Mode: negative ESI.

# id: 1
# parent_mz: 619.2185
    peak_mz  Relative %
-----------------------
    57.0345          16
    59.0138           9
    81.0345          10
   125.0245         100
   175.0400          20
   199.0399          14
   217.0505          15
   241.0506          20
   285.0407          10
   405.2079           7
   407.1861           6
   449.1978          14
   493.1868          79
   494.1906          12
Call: By mass alone: 125.0245 C6H5O3-, 81.0345 C5H5O-, 57.0345 C3H5O-. CE 27.5.

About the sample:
Study organism: Nephrolepis auriculata
Mass spectrometer: Q Exactive
Data set: Reference metabolome of Nephrolepis auriculata, several tissues, redundant spectra removed
